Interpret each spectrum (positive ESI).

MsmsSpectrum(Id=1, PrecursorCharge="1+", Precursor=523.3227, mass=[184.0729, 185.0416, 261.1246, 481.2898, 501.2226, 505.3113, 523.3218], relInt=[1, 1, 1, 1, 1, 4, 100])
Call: Formula candidates: C27H48NaO8+, score 0.79. The first would be C27H48O8 as [M+Na]+. If C27H48NaO8+: assigned ions: 505.3113 C27H46NaO7+, 185.0416 C6H10NaO5+. Neutral losses: H2O to 505.3113. Elutes at 7.8 min.

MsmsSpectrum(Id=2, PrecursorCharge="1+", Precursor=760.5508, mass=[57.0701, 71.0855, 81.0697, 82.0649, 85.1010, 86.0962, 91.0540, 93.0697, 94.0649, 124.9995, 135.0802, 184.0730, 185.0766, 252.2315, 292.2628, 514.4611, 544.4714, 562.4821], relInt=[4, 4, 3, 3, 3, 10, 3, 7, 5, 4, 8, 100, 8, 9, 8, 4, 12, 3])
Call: Fragments with one fitting formula: 135.0802 C9H11O+, 93.0697 C7H9+, 86.0962 C5H12N+. Elutes at 7.9 min.

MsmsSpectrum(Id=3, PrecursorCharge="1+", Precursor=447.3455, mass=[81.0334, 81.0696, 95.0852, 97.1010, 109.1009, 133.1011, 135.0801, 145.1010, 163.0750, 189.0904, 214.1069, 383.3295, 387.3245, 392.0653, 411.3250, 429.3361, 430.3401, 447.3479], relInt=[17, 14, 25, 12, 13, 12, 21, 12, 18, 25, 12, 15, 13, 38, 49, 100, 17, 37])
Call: C28H47O4+; most likely C28H46O4 as [M+H]+. No structure assigned. Elutes at 8.0 min.
Peaks: 81.0334 = C5H5O+; 81.0696 = C6H9+; 95.0852 = C7H11+; 97.1010 = C7H13+; 109.1009 = C8H13+; 133.1011 = C10H13+; 135.0801 = C9H11O+; 145.1010 = C11H13+; 163.0750 = C10H11O2+; 189.0904 = C12H13O2+; 383.3295 = C27H43O+ loss of CH2O2 + H2O; 387.3245 = C26H43O2+ loss of C2H4O2; 411.3250 = C28H43O2+ loss of 2 H2O; 429.3361 = C28H45O3+ loss of H2O; 447.3479 = C28H47O4+ precursor
Ranked candidates for C28H46O4 [M+H]+: Stoloniferone N, CC(C)C(C)CCC(C)C1CCC2C3CC4OC45CC(O)CC(=O)C5(C)C3C(O)CC12C: 0.11; CC(C)C(C)CCC(C)C1CCC2C3CC(=O)C4(O)CC(O)CC(=O)C4(C)C3CCC12C (in silico): 0.09; 3,5,9-Trihydroxyergost-7-en-6-one, CC(C)C(C)CCC(C)C1CCC2C3=CC(=O)C4(O)CC(O)CCC4(C)C3(O)CCC21C: 0.07; something else: 0.73

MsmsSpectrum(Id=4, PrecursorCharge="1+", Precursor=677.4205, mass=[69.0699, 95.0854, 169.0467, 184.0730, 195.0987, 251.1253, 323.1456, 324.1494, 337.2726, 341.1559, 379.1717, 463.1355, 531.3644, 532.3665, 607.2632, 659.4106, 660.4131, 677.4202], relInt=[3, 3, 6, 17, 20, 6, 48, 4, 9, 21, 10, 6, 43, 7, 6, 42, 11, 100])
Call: Formula candidates: C36H62NaO10+, score 0.65. The first would be C36H62O10 as [M+Na]+. If C36H62NaO10+: fragments: 659.4106 C36H60NaO9+, 531.3644 C30H52NaO6+, 379.1717 C18H28NaO7+, 341.1559 C15H26NaO7+, 337.2726 C21H37O3+, 323.1456 C15H24NaO6+, 251.1253 C12H20NaO4+, 195.0987 C9H16NaO3+, 169.0467 C6H10NaO4+, 95.0854 C7H11+, 69.0699 C5H9+. Neutral losses: H2O to 659.4106, C6H10O4 to 531.3644. Elutes at 8.2 min.

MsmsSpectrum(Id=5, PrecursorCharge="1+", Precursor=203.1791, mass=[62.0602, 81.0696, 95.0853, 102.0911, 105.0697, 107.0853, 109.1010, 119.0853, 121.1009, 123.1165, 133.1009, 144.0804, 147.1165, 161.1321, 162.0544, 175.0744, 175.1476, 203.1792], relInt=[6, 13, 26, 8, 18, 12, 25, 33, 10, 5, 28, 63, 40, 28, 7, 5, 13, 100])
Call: Composition C15H23+; not identified further. Elutes at 8.9 min.
Peaks: 81.0696 = C6H9+; 95.0853 = C7H11+; 105.0697 = C8H9+ loss of C7H14; 107.0853 = C8H11+ loss of C7H12; 109.1010 = C8H13+ loss of C7H10; 119.0853 = C9H11+ loss of C6H12; 123.1165 = C9H15+ loss of C6H8; 133.1009 = C10H13+ loss of C5H10; 147.1165 = C11H15+ loss of C4H8; 161.1321 = C12H17+ loss of C3H6; 175.1476 = C13H19+ loss of C2H4; 203.1792 = C15H23+ precursor

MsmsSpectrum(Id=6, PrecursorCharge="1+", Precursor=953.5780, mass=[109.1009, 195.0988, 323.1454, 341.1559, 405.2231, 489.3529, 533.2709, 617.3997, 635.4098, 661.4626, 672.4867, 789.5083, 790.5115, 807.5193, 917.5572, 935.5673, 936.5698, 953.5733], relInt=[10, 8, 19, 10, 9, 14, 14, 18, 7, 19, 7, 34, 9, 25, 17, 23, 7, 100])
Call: Neutral losses: H2O to 935.5673, 2 H2O to 917.5572, C6H10O4 to 807.5193. Fragments with one fitting formula: 109.1009 C8H13+. Elutes at 9.0 min.

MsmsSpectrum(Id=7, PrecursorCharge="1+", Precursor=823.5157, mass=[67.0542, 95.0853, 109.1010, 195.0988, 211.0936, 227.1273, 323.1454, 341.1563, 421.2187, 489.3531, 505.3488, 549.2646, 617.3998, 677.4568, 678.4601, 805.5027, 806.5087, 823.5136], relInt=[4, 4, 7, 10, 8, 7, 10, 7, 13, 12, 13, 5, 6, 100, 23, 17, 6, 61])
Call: Neutral losses: C6H10O4 to 677.4568. Fragments with one fitting formula: 109.1010 C8H13+. Elutes at 9.0 min.

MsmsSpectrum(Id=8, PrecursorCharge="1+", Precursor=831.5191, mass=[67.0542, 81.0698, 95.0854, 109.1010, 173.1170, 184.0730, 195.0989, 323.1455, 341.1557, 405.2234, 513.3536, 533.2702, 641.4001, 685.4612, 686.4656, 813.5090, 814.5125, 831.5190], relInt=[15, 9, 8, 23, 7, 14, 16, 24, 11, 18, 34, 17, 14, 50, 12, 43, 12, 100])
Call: Neutral losses: H2O to 813.5090, C6H10O4 to 685.4612. Fragments with one fitting formula: 173.1170 C9H17O3+, 109.1010 C8H13+, 95.0854 C7H11+, 81.0698 C6H9+, 67.0542 C5H7+. Elutes at 9.2 min.

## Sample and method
Sample origin: Alternaria
Instrument: Q Exactive
Preparation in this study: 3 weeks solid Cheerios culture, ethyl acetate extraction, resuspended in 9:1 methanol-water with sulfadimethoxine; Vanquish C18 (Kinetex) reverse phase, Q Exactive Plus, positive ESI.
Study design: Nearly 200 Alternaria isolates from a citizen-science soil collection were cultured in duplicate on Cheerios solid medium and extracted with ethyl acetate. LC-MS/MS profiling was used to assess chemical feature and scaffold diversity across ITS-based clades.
Time: 3 weeks
Extract: ethyl acetate
Material: fungal culture extract
Method: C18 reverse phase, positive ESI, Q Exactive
Data set: Chemical and Genetic Fungal Diversity
